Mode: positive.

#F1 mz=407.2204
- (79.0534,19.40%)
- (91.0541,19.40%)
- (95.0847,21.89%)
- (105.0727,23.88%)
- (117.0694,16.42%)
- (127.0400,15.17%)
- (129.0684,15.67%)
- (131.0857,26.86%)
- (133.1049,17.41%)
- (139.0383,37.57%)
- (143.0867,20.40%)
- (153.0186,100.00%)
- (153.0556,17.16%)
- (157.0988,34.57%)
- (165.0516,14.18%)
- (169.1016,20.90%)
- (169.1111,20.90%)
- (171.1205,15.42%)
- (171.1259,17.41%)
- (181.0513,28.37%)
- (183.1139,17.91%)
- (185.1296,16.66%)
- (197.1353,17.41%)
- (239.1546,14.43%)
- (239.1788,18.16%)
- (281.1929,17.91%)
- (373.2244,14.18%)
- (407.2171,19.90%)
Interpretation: Tentative composition C26H31O4+. Retention time: 539 s.

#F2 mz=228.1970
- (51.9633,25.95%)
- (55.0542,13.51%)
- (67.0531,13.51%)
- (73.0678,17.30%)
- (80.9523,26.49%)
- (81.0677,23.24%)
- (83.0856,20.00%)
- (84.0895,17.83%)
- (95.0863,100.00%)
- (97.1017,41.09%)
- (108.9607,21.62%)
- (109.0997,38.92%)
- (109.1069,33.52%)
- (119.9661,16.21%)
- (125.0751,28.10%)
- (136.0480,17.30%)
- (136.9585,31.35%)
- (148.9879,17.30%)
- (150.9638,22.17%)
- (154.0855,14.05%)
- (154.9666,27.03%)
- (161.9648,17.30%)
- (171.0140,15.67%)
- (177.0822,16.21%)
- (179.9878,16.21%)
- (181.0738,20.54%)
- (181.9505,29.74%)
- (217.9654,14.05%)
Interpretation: Low-mass fragments fit 97.1017 C7H13+, 95.0863 C7H11+, 83.0856 C6H11+, 55.0542 C4H7+. No formula scored well. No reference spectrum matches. Retention time: 535 s.

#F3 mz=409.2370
- (79.0543,15.71%) C6H7+
- (91.0539,26.20%) C7H7+
- (93.0691,16.69%) C7H9+
- (95.0842,21.53%)
- (105.0696,26.95%) C8H9+
- (117.0696,25.61%) C9H9+
- (119.0858,15.14%) C9H11+
- (129.0704,25.42%) C10H9+
- (131.0853,22.99%) C10H11+
- (139.0377,48.39%)
- (143.0860,13.48%) C11H11+
- (145.1014,18.14%) C11H13+
- (153.0187,100.00%) C7H5O4+
- (154.0221,12.32%)
- (155.0867,16.10%)
- (157.1022,13.20%)
- (159.1158,20.47%) C12H15+
- (165.0540,24.54%) C9H9O3+
- (169.1006,17.26%) C13H13+
- (170.1061,19.30%)
- (171.1179,22.69%)
- (173.1316,13.57%) C13H17+
- (181.0499,19.20%) C9H9O4+
- (183.1158,16.10%) C14H15+
- (199.1483,18.73%) C15H19+
- (237.1636,11.44%) C18H21+
- (239.1787,25.71%) C18H23+
- (283.2057,11.83%) C20H27O+
Interpretation: Tentative composition C26H33O4+. Confidence 0.65. Retention time: 544 s.

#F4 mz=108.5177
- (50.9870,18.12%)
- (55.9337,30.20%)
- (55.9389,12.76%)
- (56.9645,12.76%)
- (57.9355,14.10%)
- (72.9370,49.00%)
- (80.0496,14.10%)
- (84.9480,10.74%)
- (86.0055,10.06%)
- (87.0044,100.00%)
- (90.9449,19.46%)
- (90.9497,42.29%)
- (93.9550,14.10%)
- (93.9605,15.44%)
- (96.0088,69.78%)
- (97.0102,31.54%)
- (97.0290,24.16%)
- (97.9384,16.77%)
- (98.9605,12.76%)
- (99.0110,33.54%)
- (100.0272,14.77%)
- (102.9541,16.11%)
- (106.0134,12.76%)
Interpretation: No formula scored well. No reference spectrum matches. Retention time: 527 s.

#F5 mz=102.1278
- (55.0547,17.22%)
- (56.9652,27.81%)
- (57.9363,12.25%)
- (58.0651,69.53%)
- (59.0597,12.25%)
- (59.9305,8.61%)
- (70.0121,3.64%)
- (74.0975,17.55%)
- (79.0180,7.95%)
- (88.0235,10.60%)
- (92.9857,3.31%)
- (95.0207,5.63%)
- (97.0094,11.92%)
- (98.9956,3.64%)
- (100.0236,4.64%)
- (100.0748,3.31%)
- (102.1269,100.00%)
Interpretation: Tentatively Triethylamine, CCN(CC)CC (C6H15N, [M+H]+). Retention time: 539 s.

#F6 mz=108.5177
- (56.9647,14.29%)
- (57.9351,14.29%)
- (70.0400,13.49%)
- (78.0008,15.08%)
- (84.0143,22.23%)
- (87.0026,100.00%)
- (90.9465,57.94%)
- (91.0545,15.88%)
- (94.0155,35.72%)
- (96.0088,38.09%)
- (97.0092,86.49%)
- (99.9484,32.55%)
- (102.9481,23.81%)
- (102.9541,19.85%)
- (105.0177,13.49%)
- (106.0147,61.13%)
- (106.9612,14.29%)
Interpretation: No formula scored well. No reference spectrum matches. Retention time: 541 s.

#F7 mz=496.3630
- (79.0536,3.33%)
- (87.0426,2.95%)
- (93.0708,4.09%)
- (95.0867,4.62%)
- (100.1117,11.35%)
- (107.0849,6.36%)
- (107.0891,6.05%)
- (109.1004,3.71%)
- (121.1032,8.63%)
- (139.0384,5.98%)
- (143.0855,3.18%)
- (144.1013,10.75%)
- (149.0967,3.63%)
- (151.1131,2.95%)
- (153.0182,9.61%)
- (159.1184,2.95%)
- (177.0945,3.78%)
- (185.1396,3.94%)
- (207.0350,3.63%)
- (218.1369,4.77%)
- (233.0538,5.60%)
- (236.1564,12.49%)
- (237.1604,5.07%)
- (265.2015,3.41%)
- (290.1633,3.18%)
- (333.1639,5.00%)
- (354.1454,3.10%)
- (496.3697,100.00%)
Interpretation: Low-mass fragments fit 149.0967 C10H13O+, 143.0855 C11H11+, 109.1004 C8H13+, 107.0849 C8H11+, 100.1117 C6H14N+, 79.0536 C6H7+. No formula scored well. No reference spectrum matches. Retention time: 536 s.

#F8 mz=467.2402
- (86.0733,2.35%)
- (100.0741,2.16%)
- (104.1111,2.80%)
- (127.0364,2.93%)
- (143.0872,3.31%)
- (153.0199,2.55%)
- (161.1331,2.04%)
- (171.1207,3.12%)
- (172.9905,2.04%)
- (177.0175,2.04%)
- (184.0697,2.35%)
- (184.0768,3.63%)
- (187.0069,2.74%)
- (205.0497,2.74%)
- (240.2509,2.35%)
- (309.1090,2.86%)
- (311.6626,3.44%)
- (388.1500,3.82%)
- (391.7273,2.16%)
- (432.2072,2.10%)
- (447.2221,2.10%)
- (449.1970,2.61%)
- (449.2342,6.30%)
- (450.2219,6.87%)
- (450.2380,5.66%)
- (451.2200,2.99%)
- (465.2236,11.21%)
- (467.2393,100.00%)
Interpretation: Low-mass fragments fit 161.1331 C12H17+. No formula scored well. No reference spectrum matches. Retention time: 543 s.

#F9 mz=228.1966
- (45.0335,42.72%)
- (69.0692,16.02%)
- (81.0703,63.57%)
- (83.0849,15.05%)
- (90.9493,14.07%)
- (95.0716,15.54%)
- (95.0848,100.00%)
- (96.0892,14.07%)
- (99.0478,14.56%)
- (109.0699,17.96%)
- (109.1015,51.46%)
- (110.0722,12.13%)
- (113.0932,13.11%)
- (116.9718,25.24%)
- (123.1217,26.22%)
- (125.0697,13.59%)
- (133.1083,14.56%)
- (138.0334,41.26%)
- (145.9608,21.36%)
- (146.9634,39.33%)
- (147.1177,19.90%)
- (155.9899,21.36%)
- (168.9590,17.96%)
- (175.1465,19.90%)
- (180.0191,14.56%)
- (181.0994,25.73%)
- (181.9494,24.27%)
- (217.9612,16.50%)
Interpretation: Tentative composition C13H26NO2+. This scan alone may not settle the call. Some main peaks are unassigned, so the spectrum may be mixed. Retention time: 534 s.

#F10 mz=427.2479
- (79.0537,5.29%) C6H7+
- (81.0701,7.42%) C6H9+
- (91.0538,12.61%) C7H7+
- (93.0693,9.58%) C7H9+
- (95.0854,5.92%) C7H11+
- (105.0697,17.98%) C8H9+
- (107.0859,7.43%) C8H11+
- (117.0704,13.92%) C9H9+
- (119.0848,10.80%) C9H11+
- (127.0384,7.20%) C6H7O3+
- (129.0705,8.08%) C10H9+
- (131.0853,19.84%) C10H11+
- (133.1016,6.09%) C10H13+
- (139.0388,37.30%) C7H7O3+
- (143.0843,7.03%)
- (145.1002,12.02%) C11H13+
- (147.1159,5.27%) C11H15+
- (153.0178,100.00%) C7H5O4+
- (157.1004,8.00%) C12H13+
- (165.0550,10.60%) C9H9O3+
- (171.1166,8.01%) C13H15+
- (173.1332,12.59%) C13H17+
- (181.0501,10.44%) C9H9O4+
- (185.1332,7.86%) C14H17+
- (187.1478,16.53%) C14H19+
- (195.0643,5.60%) C10H11O4+
- (197.1316,6.50%) C15H17+
- (241.1939,7.46%) C18H25+
Interpretation: C26H35O5+; most likely C26H34O5 as [M+H]+. No structure assigned. Confidence 0.81. Retention time: 542 s.

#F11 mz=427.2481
- (81.0701,8.38%) C6H9+
- (91.0545,16.02%) C7H7+
- (93.0701,8.64%) C7H9+
- (105.0701,15.32%) C8H9+
- (117.0695,23.75%) C9H9+
- (119.0855,11.86%) C9H11+
- (127.0399,10.72%) C6H7O3+
- (129.0695,14.83%) C10H9+
- (131.0853,27.73%) C10H11+
- (133.1012,7.81%) C10H13+
- (139.0387,46.34%) C7H7O3+
- (143.0857,9.59%) C11H11+
- (145.1012,16.06%) C11H13+
- (153.0182,100.00%) C7H5O4+
- (157.1021,9.30%) C12H13+
- (159.1166,8.29%) C12H15+
- (165.0545,17.90%) C9H9O3+
- (171.1164,10.30%) C13H15+
- (173.1324,16.58%) C13H17+
- (181.0489,14.22%) C9H9O4+
- (185.1324,8.50%) C14H17+
- (187.1489,15.83%) C14H19+
- (197.1322,10.10%) C15H17+
- (199.1479,8.34%) C15H19+
- (241.1963,11.55%) C18H25+
- (265.1941,7.13%) C20H25+
- (283.2039,9.27%) C20H27O+
- (409.2365,8.15%) C26H33O4+ (loss of H2O)
Interpretation: C26H35O5+; most likely C26H34O5 as [M+H]+. No structure assigned. Confidence 0.81. Retention time: 544 s.

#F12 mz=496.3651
- (91.0539,3.61%) C7H7+
- (93.0698,3.54%) C7H9+
- (95.0859,9.78%) C7H11+
- (100.1118,8.50%) C6H14N+
- (107.0846,5.46%) C8H11+
- (109.1003,5.25%) C8H13+
- (117.1021,2.84%)
- (121.0997,3.90%)
- (127.0434,4.11%)
- (131.0865,2.69%)
- (133.1021,5.67%) C10H13+
- (139.0409,3.83%)
- (144.1024,7.30%) C7H14NO2+
- (147.1175,4.04%) C11H15+
- (153.0191,8.72%) C7H5O4+
- (163.1454,2.69%)
- (171.1158,3.19%) C13H15+
- (172.0943,3.40%)
- (173.1346,4.32%)
- (185.1569,3.61%)
- (187.1160,3.19%)
- (197.0630,3.47%)
- (205.0526,2.76%)
- (236.1504,19.49%) C10H22NO5+
- (237.1598,3.19%)
- (249.9823,3.12%)
- (308.0340,3.33%)
- (496.3643,100.00%) precursor
Interpretation: Tentative composition C28H50NO6+. This scan alone may not settle the call. Confidence 0.81. Retention time: 537 s.

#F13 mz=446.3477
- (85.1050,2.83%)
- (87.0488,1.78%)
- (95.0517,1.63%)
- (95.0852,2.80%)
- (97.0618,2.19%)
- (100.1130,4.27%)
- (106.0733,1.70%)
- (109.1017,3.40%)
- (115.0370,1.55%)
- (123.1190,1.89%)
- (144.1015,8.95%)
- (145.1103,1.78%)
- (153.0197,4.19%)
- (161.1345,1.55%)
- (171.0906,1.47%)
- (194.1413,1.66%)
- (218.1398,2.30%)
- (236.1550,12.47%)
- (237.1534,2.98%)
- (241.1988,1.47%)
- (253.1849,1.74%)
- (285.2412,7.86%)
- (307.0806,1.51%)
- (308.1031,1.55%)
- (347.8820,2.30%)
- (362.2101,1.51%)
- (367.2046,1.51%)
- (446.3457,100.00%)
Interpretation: Tentative composition C24H48NO6+. Retention time: 531 s.

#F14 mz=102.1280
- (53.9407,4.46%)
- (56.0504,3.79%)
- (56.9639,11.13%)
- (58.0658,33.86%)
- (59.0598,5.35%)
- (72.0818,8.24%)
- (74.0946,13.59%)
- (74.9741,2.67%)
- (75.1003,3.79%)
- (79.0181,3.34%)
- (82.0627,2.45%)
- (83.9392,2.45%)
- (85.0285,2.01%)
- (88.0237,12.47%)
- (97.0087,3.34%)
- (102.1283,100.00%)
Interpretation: Ion formula C6H16N+; adduct and structure open. This scan alone may not settle the call. Retention time: 538 s.

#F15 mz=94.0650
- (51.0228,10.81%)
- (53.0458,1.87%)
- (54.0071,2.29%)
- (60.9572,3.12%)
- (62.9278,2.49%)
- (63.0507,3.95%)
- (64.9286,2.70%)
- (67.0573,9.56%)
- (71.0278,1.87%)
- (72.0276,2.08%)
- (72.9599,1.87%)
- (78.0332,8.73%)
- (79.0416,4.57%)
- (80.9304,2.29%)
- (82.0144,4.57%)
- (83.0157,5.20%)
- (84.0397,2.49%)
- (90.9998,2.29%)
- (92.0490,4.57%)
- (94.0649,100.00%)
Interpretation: C6H8N+; most likely C6H7N as [M+H]+. No structure assigned. Retention time: 533 s.

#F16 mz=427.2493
- (79.0544,9.51%) C6H7+
- (91.0537,15.52%) C7H7+
- (93.0699,11.36%) C7H9+
- (95.0852,7.42%) C7H11+
- (105.0703,15.75%) C8H9+
- (107.0849,8.00%) C8H11+
- (117.0703,23.57%) C9H9+
- (119.0864,13.62%) C9H11+
- (121.1025,6.27%)
- (127.0384,8.64%) C6H7O3+
- (129.0689,15.42%) C10H9+
- (131.0851,21.92%) C10H11+
- (133.1000,12.88%)
- (139.0388,36.28%) C7H7O3+
- (143.0838,10.93%)
- (145.1009,11.91%) C11H13+
- (147.1172,6.30%) C11H15+
- (153.0184,100.00%) C7H5O4+
- (154.0226,6.34%)
- (157.1014,11.33%) C12H13+
- (165.0547,13.32%) C9H9O3+
- (171.1183,8.23%)
- (173.1333,11.10%) C13H17+
- (181.0500,14.29%) C9H9O4+
- (185.1330,10.93%) C14H17+
- (187.1492,15.88%)
- (195.0657,7.79%) C10H11O4+
- (241.1928,9.34%)
Interpretation: C26H35O5+; most likely C26H34O5 as [M+H]+. No structure assigned. Confidence 0.80. Retention time: 541 s.

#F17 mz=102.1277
- (46.0646,29.81%) C2H8N+ (loss of C4H8)
- (56.9641,23.61%)
- (58.0656,68.95%) C3H8N+ (loss of C3H8)
- (59.0632,18.02%)
- (60.0439,4.97%)
- (72.0787,4.35%)
- (74.0952,26.39%)
- (76.1101,2.80%)
- (79.0171,5.59%)
- (88.0238,21.42%)
- (89.0226,5.90%)
- (93.0220,3.11%)
- (97.0075,9.31%)
- (97.0149,4.04%)
- (99.0488,4.35%)
- (100.0166,4.04%)
- (102.1276,100.00%) precursor
Interpretation: Tentatively Triethylamine, CCN(CC)CC (C6H15N, [M+H]+). Confidence 0.65. Retention time: 526 s.
Candidates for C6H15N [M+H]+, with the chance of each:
Triethylamine, CCN(CC)CC (0.65)
other (0.35)

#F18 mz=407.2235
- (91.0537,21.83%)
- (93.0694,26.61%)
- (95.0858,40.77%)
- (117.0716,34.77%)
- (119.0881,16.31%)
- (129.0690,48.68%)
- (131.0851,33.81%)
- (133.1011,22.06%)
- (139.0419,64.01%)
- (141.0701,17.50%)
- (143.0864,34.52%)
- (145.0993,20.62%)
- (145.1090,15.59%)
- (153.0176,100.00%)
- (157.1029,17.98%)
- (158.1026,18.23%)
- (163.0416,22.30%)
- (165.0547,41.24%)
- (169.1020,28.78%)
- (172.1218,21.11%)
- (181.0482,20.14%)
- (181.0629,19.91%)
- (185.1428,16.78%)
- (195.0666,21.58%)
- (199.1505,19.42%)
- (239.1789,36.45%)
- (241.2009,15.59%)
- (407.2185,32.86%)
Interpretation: Low-mass fragments fit 169.1020 C13H13+, 141.0701 C11H9+, 133.1011 C10H13+, 131.0851 C10H11+, 129.0690 C10H9+, 95.0858 C7H11+, 93.0694 C7H9+, 91.0537 C7H7+. Often a marker: 91.0537 (benzyl or tropylium); isomers are possible. No formula scored well. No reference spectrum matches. Retention time: 540 s.

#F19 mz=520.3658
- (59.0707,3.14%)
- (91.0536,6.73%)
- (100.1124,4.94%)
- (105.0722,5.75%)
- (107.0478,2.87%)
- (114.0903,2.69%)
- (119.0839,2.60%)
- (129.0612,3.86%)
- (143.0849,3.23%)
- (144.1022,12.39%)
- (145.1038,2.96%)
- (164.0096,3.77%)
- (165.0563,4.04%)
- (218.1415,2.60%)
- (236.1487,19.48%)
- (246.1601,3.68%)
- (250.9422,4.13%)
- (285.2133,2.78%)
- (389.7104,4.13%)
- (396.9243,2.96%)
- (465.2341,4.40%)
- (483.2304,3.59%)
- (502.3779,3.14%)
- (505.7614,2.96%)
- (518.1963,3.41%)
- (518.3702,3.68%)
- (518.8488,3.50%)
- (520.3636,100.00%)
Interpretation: Low-mass fragments fit 144.1022 C7H14NO2+, 143.0849 C11H11+, 100.1124 C6H14N+, 91.0536 C7H7+. Often a marker: 91.0536 (benzyl or tropylium); isomers are possible. Ranked ion formulas (unconfirmed): C27H54NO6S+ (51% of fragment height). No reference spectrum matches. Retention time: 535 s.

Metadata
Source: Dictyotales
MS platform: UHPLC-ESI-MS qTof
Preparation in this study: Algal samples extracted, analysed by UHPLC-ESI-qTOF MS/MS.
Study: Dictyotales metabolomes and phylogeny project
Tags: Dictyotales, Biogeography, Chemotaxonomy, Phylogeny
MassIVE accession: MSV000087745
